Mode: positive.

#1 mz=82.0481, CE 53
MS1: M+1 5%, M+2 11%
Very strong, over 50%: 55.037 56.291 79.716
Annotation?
Ion formula C4H5N2+; adduct and structure open. The selected precursor is its M+1 isotope peak. RT = 1.8 min

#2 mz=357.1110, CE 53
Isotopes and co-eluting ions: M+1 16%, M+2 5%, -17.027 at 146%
Very strong, over 50%: 123.044 [C7H7O2+] 133.065 [C9H9O+] 323.059 | Strong, 15 to 50%: 95.049 [C6H7O+] 105.070 [C8H9+] 107.049 [C7H7O+] 115.054 [C9H7+] | Medium, 4 to 15%: 67.054 [C5H7+] 79.054 [C6H7+] 92.000 92.006 103.054 [C8H7+] 131.049 [C9H7O+] 213.022 [C9H9O4S+] 243.102 340.085 [C15H18NO6S+ (NH3 lost)]
Best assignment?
Ion formula C15H21N2O6S+; adduct and structure open. This ion alone may not settle the call. RT = 1.7 min

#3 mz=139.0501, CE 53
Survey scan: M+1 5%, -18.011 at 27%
Very strong, over 50%: 121.040 [C6H5N2O+ (H2O lost)] | Strong, 15 to 50%: 93.045 [C5H5N2+ (CH2O2 lost)] | Medium, 4 to 15%: 66.034 [C4H4N+ (C2H3NO2 lost)] 92.004 98.060 121.102
What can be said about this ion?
Likely Urocanic acid, O=C(O)C=Cc1cnc[nH]1 or a close isomer (C6H6N2O2, [M+H]+). Likely class: Azoles. RT = 1.7 min.
Ranked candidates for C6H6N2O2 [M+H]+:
- 0.39 Urocanic acid, O=C(O)C=Cc1cnc[nH]1
- 0.61 other

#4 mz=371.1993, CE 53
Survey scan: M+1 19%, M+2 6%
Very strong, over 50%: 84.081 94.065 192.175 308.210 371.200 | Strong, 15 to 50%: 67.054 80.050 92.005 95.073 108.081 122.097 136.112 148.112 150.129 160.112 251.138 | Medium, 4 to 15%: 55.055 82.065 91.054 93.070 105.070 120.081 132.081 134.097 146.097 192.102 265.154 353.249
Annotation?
Fragments with one fitting formula: 160.112 C11H14N+, 148.112 C10H14N+, 146.097 C10H12N+, 136.112 C9H14N+, 134.097 C9H12N+, 132.081 C9H10N+, 122.097 C8H12N+, 120.081 C8H10N+, 108.081 C7H10N+, 105.070 C8H9+, 94.065 C6H8N+, 93.070 C7H9+, 91.054 C7H7+, 84.081 C5H10N+, 82.065 C5H8N+, 80.050 C5H6N+, 67.054 C5H7+, 55.055 C4H7+. Ranked ion formulas (unconfirmed): C18H31N2O4S+, score 0.49. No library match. RT = 1.8 min

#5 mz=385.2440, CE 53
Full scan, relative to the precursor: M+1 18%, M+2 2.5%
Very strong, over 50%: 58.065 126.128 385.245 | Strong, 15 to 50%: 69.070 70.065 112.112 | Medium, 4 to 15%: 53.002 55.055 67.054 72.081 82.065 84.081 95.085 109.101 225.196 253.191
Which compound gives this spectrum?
Ranked ion formulas (unconfirmed): C18H33N4O5+, score 0.69. If right, neutral C18H32N4O5, [M+H]+. If C18H33N4O5+: fragment formulas: 253.191 C14H25N2O2+, 225.196 C13H25N2O+, 126.128 C8H16N+, 112.112 C7H14N+, 109.101 C8H13+, 95.085 C7H11+, 84.081 C5H10N+, 82.065 C5H8N+, 72.081 C4H10N+, 70.065 C4H8N+, 69.070 C5H9+, 67.054 C5H7+, 58.065 C3H8N+, 55.055 C4H7+, 53.002 C3HO+. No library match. RT = 1.7 min

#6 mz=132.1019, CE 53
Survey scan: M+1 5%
Very strong, over 50%: 86.096 [C5H12N+ (CH2O2 lost)] | Medium, 4 to 15%: 50.019 63.677 69.070 [C5H9+ (CH5NO2 lost)] 71.542 84.305 117.739
What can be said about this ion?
C6H14NO2+; most likely C6H13NO2 as [M+H]+. No structure assigned. Likely class: Carboxylic acids and derivatives. RT = 1.7 min.
Ranked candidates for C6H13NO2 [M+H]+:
- 0.30 Isoleucine, CCC(C)C(N)C(=O)O
- 0.14 Leucine, CC(C)CC(N)C(=O)O
- 0.04 Norleucine, CCCCC(N)C(=O)O
- 0.52 other

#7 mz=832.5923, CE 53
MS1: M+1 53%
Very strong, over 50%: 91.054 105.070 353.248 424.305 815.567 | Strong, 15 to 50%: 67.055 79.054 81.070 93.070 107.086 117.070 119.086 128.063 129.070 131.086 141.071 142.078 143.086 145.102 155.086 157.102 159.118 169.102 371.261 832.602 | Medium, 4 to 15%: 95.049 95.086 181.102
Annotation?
Losses from the precursor: NH3 to 815.567. Fragments with one fitting formula: 169.102 C13H13+, 155.086 C12H11+, 131.086 C10H11+, 129.070 C10H9+, 117.070 C9H9+, 107.086 C8H11+, 105.070 C8H9+, 95.086 C7H11+, 95.049 C6H7O+, 93.070 C7H9+, 91.054 C7H7+, 81.070 C6H9+, 79.054 C6H7+, 67.055 C5H7+. Formula: undetermined. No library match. RT = 1.6 min

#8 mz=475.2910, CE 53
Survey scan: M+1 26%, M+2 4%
Very strong, over 50%: 70.065 [C4H8N+] 217.134 [C13H17N2O+] 475.292 [precursor] | Strong, 15 to 50%: 98.060 [C5H8NO+] 120.081 [C8H10N+] | Medium, 4 to 15%: 55.042 84.081 [C5H10N+] 86.097 [C5H12N+] 92.005 103.054 [C8H7+] 358.211
What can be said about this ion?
C25H39N4O5+; most likely C25H38N4O5 as [M+H]+. No structure assigned. RT = 1.6 min.
Ranked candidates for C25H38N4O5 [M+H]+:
- 0.28 CCC(C)C(NC(=O)C1CCCN1C(=O)C(N)Cc1ccccc1)C(=O)NC(C(=O)O)C(C)C
- 0.72 other

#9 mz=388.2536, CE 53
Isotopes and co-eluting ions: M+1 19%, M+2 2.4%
Very strong, over 50%: 371.227 [C16H35O9+ (NH3 lost)] | Strong, 15 to 50%: 89.060 [C4H9O2+] 388.255 [precursor] | Medium, 4 to 15%: 92.003 133.086 [C6H13O3+] 177.113 [C8H17O4+]
Identity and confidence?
[M+NH4]+ of C16H34O9; best candidate, uncertain: Octaethylene glycol, OCCOCCOCCOCCOCCOCCOCCOCCO. Likely class: Organooxygen compounds. RT = 1.7 min.
Ranked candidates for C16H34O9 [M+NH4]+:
- 0.54 Octaethylene glycol, OCCOCCOCCOCCOCCOCCOCCOCCO
- 0.46 other

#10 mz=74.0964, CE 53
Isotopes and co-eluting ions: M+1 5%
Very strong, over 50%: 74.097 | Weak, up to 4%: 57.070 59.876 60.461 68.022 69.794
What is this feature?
Ion formula C4H12N+; adduct and structure open. This scan alone may not settle the call. RT = 1.8 min

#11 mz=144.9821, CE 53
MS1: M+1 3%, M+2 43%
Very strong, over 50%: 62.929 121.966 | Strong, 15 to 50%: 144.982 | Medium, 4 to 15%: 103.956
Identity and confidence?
Reads as inorganic or metal-containing ion. RT = 1.7 min

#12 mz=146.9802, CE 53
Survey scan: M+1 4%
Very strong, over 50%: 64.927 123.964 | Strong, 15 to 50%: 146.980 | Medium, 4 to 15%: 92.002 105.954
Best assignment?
Reads as inorganic or metal-containing ion. RT = 1.8 min

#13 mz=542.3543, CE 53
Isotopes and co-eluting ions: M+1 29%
Very strong, over 50%: 70.065 [C4H8N+] 542.356 [precursor] | Strong, 15 to 50%: 84.081 [C5H10N+] 126.128 [C8H16N+] 171.113 [C8H15N2O2+] 183.149 [C10H19N2O+] 211.144 [C11H19N2O2+] | Medium, 4 to 15%: 55.055 [C4H7+] 58.065 [C3H8N+] 69.070 [C5H9+] 72.081 [C4H10N+] 98.060 [C5H8NO+] 153.102 [C8H13N2O+] 181.097 [C9H13N2O2+]
Identity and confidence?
Best ion formula, uncertain: C26H48N5O7+. RT = 1.7 min

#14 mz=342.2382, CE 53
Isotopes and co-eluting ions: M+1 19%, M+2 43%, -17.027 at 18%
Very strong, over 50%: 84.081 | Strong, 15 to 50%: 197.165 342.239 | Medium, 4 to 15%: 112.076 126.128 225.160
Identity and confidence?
Ranked ion formulas (unconfirmed): C17H32N3O4+, score 0.73. If right, neutral C17H31N3O4, [M+H]+. If C17H32N3O4+: fragment formulas: 225.160 C12H21N2O2+, 197.165 C11H21N2O+, 126.128 C8H16N+, 112.076 C6H10NO+, 84.081 C5H10N+. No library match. RT = 1.6 min

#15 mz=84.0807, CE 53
Very strong, over 50%: 56.050 [C3H6N+ (C2H4 lost)] 84.081 [precursor] | Strong, 15 to 50%: 79.009
Which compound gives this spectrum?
Ion formula C5H10N+; adduct and structure open. This scan alone may not settle the call. The spectrum may be mixed. RT = 1.7 min.
Ranked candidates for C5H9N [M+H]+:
- 0.09 Pentanenitrile, CCCCC#N
- 0.03 2-Methylbutyronitrile, CCC(C)C#N
- 0.88 other

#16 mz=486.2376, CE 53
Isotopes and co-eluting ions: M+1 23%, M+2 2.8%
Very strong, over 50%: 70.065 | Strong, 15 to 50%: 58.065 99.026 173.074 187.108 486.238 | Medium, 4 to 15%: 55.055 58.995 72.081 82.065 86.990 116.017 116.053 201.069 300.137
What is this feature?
Fragments with one fitting formula: 82.065 C5H8N+, 72.081 C4H10N+, 70.065 C4H8N+, 58.065 C3H8N+. Formula: undetermined. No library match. RT = 1.8 min

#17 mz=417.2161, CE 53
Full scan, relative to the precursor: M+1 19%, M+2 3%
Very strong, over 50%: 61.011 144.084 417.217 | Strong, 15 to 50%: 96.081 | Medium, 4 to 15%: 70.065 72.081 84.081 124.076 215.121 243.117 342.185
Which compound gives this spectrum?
Fragments with one fitting formula: 124.076 C7H10NO+, 96.081 C6H10N+, 84.081 C5H10N+, 70.065 C4H8N+. Ranked ion formulas (unconfirmed): C18H33N4O5S+, score 0.31. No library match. RT = 1.7 min

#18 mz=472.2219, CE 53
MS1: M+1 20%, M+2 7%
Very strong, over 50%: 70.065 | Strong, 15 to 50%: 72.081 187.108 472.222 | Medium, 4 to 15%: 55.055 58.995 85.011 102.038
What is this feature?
Fragments with one fitting formula: 72.081 C4H10N+, 70.065 C4H8N+, 55.055 C4H7+. Formula: undetermined. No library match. RT = 1.8 min

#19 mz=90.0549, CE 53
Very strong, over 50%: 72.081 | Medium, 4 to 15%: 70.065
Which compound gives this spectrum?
Best ion formula, uncertain: C3H8NO2+. Possibly formed in the source. Much of the strong signal is not assigned to this ion. RT = 1.8 min

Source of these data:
Sample origin: Mus musculus
Instrument: Thermo Q Exactive Orbitrap
This injection: treatment: vehicle (saline); time: 4 h after injection; material: duodenum intestinal content; sample source: Intestinal content; chromatography: HILIC; Merck SeQuant ZIC-HILIC (150 x 2.1 mm, 5 µm); treatment group: Vehicle
Data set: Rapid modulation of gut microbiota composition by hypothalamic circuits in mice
